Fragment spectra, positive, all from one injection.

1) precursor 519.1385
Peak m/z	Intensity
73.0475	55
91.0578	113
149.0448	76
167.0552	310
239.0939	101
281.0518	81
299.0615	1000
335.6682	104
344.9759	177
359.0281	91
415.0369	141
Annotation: Likely siloxane background ion. Estimated probability 0.95. RT 0.2 min.

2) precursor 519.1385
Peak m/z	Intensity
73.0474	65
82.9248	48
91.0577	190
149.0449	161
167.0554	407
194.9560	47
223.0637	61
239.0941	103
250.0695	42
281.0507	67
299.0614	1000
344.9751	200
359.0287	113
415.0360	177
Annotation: Likely siloxane background ion. Estimated probability 0.95. RT 0.2 min.

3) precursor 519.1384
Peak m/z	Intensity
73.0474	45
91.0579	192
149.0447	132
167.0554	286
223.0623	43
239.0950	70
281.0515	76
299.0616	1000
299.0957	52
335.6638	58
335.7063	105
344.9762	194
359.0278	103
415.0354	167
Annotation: Likely siloxane background ion. Estimated probability 0.95. RT 0.3 min.

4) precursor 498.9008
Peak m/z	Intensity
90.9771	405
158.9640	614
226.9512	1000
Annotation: Probably not a sample metabolite as such: salt cluster ion, C7H3O10F6Na6+. Estimated probability 0.96. RT 1.8 min.

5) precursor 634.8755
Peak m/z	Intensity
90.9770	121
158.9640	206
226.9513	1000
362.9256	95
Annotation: Likely inorganic or metal-containing ion. Estimated probability 0.80. RT 1.8 min.

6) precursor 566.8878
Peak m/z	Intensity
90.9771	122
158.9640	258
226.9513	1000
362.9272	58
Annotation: Likely inorganic or metal-containing ion. Estimated probability 0.80. RT 1.8 min.

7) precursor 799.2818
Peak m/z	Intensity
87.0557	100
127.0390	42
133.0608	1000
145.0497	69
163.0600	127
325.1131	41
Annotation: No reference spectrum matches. No formula scored well. Small ions: 163.0600 C6H11O5+, 145.0497 C6H9O4+, 87.0557 C3H7N2O+. RT 1.8 min.

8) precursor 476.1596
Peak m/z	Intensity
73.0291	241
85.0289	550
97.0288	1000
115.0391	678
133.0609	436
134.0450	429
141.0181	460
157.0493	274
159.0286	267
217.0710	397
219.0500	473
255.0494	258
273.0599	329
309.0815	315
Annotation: Tentative composition C16H30NO15+. This scan alone may not settle the call. Estimated probability 0.72. RT 1.9 min.

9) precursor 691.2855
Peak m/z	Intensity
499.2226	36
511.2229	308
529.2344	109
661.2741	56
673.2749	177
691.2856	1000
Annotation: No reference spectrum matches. No formula scored well. Neutral losses: H2O to 673.2749, CH2O to 661.2741, C6H10O5 to 529.2344, C6H12O6 to 511.2229. RT 2.0 min.

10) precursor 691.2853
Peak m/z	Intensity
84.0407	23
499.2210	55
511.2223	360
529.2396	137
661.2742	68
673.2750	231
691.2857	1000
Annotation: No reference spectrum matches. Formula candidates: C37H43N2O11+, score 0.57; C34H49ClNaO11+, score 0.38. If right, neutral C37H42N2O11, [M+H]+. Neutral losses: H2O to 673.2750, CH2O to 661.2742, C6H12O6 to 511.2223. RT 2.0 min.

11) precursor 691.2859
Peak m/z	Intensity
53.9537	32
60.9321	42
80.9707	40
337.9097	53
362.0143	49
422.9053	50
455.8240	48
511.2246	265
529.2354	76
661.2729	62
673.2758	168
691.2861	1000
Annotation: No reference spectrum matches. No formula scored well. Neutral losses: H2O to 673.2758, C6H12O6 to 511.2246. RT 2.0 min.

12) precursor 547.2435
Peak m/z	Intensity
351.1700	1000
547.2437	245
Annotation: Tentative composition C31H35N2O7+. Estimated probability 0.53. RT 2.0 min.

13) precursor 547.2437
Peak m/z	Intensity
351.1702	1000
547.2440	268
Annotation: Tentative composition C31H35N2O7+. Estimated probability 0.53. RT 2.0 min.

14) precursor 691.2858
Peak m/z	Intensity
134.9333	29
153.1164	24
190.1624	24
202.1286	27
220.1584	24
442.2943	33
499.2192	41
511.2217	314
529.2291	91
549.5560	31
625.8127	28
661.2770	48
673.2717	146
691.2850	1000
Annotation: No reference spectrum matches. No formula scored well. Neutral losses: CH2O to 661.2770, C6H12O6 to 511.2217. RT 2.0 min.

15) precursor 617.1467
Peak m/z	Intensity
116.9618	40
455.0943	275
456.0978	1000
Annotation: Ion formula C27H30NaO15+; adduct and structure open. This scan alone may not settle the call. Some main peaks are unassigned, so the spectrum may be mixed. RT 2.1 min.

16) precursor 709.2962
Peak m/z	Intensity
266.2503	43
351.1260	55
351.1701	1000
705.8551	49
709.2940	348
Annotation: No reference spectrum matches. Formula candidates: C37H45N2O12+, score 0.20. RT 3.0 min.

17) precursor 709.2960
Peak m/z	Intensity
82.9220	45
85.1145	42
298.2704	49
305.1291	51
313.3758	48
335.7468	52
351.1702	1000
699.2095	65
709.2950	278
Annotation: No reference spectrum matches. Formula candidates: C37H45N2O12+, score 0.10. RT 3.1 min.

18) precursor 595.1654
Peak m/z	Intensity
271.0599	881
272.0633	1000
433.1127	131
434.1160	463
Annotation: Main product ions: 433.1127 C21H21O10+, 271.0599 C15H11O5+. Ion formula C27H31O15+; adduct and structure open. RT 3.2 min.

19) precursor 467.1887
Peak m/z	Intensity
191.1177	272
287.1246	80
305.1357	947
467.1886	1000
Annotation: Assigned ions: 305.1357 C15H22NaO5+, 287.1246 C15H20NaO4+. Tentative composition C21H32NaO10+. Estimated probability 0.52. RT 3.3 min.

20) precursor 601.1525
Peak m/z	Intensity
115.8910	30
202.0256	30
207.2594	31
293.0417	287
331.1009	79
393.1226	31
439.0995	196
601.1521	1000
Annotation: [M+Na]+ of C27H30O14; a weak lead is CC1OC(Oc2ccc(-c3cc(=O)c4c(O)cc(OC5OC(CO)C(O)C(O)C5O)cc4o3)cc2)C(O)C(O)C1O or something close to it. Estimated probability 0.58. RT 3.3 min.

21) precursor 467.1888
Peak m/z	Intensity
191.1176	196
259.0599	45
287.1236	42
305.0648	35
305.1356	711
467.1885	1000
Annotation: Tentative composition C21H32NaO10+. Estimated probability 0.52. RT 3.3 min.

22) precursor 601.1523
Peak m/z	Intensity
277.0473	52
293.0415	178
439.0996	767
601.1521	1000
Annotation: [M+Na]+ of C27H30O14; a weak lead is CC1OC(Oc2ccc(-c3cc(=O)c4c(O)cc(OC5OC(CO)C(O)C(O)C5O)cc4o3)cc2)C(O)C(O)C1O or something close to it. Estimated probability 0.60. RT 3.3 min.

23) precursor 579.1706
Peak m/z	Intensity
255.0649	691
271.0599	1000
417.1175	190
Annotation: [M+H]+ of C27H30O14; a weak lead is CC1OC(Oc2ccc(-c3cc(=O)c4c(O)cc(OC5OC(CO)C(O)C(O)C5O)cc4o3)cc2)C(O)C(O)C1O or something close to it. Another ion of the same compound would help confirm this. Estimated probability 0.56. RT 3.3 min.

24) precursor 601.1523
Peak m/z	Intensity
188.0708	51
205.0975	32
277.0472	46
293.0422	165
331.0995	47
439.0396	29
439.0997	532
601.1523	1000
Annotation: Fragment formulas: 439.0997 C21H20NaO9+, 331.0995 C12H20NaO9+, 293.0422 C15H10NaO5+, 277.0472 C15H10NaO4+. [M+Na]+ of C27H30O14; a weak lead is CC1OC(Oc2ccc(-c3cc(=O)c4c(O)cc(OC5OC(CO)C(O)C(O)C5O)cc4o3)cc2)C(O)C(O)C1O or something close to it. Estimated probability 0.60. RT 3.3 min.

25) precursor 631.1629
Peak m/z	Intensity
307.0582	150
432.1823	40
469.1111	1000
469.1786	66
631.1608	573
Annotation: Fragment formulas: 469.1111 C22H22NaO10+, 307.0582 C16H12NaO5+. Ion C28H32NaO15+, likely [M+Na]+ of C28H32O15; structure open. Estimated probability 0.72. RT 3.4 min.
Possible structures for C28H32O15 [M+Na]+ (probability): COc1ccc(-c2coc3c(OC4OC(CO)C(O)C(O)C4O)c(OC4OC(CO)C(O)C(O)C4O)ccc3c2=O)cc1, p=14%; COc1cc(-c2coc3cc(OC4OC(CO)C(O)C(O)C4O)ccc3c2=O)ccc1OC1OC(CO)C(O)C(O)C1O, p=8%; COc1cc(-c2coc3c(C4OC(CO)C(O)C(O)C4O)c(O)ccc3c2=O)ccc1OC1OC(CO)C(O)C(O)C1O, p=6%; something else, p=72%

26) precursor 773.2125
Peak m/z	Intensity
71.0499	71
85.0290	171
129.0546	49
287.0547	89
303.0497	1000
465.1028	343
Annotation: Fragment formulas: 465.1028 C21H21O12+, 303.0497 C15H11O7+, 287.0547 C15H11O6+, 129.0546 C6H9O3+, 85.0290 C4H5O2+, 71.0499 C4H7O+. Ion C33H41O21+, likely [M+H]+ of C33H40O21; structure open. Class: Flavonoids. Estimated probability 1.00. RT 3.5 min.
Possible structures for C33H40O21 [M+H]+ (probability): CC1OC(OC2C(Oc3c(-c4ccc(O)c(O)c4)oc4cc(OC5OC(CO)C(O)C(O)C5O)cc(O)c4c3=O)OC(CO)C(O)C2O)C(O)C(O)C1O, p=8%; CC1OC(OCC2OC(Oc3c(-c4ccc(O)cc4)oc4cc(O)c(OC5OC(CO)C(O)C(O)C5O)c(O)c4c3=O)C(O)C(O)C2O)C(O)C(O)C1O, p=4%; CC1OC(OCC2OC(Oc3cc(O)c4c(=O)c(OC5OC(CO)C(O)C(O)C5O)c(-c5ccc(O)c(O)c5)oc4c3)C(O)C(O)C2O)C(O)C(O)C1O, p=3%; something else, p=85%

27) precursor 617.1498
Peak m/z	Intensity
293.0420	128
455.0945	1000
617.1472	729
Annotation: Ion C27H30NaO15+, likely [M+Na]+ of C27H30O15; structure open. This scan alone may not settle the call. Estimated probability 0.79. RT 3.5 min.
Possible structures for C27H30O15 [M+Na]+ (probability): Oroxin B, O=c1cc(-c2ccccc2)oc2cc(OC3OC(COC4OC(CO)C(O)C(O)C4O)C(O)C(O)C3O)c(O)c(O)c12, p=8%; genistin 7-gentiobioside, O=c1c(-c2ccc(O)cc2)coc2cc(OC3OC(COC4OC(CO)C(O)C(O)C4O)C(O)C(O)C3O)cc(O)c12, p=3%; something else, p=89%

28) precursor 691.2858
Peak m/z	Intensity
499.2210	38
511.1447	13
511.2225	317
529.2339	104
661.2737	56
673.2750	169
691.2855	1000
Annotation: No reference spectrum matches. Formula candidates: C37H43N2O11+, score 0.75. If right, neutral C37H42N2O11, [M+H]+. Under C37H43N2O11+: assigned ions: 673.2750 C37H41N2O10+, 661.2737 C36H41N2O10+, 529.2339 C31H33N2O6+, 511.2225 C31H31N2O5+. Neutral losses: H2O to 673.2750, C6H10O5 to 529.2339, C6H12O6 to 511.2225. RT 3.6 min.

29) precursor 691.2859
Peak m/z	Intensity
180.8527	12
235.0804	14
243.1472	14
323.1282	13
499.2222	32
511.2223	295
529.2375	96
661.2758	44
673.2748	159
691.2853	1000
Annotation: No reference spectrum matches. No formula scored well. Neutral losses: H2O to 673.2748, CH2O to 661.2758, C6H12O6 to 511.2223. RT 3.7 min.

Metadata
Organism or sample type: Baptisia tinctoria
Mass spectrometer: Orbitrap Fusion
Run details: material: flower; setting: botanical garden, adult live plants
Dataset: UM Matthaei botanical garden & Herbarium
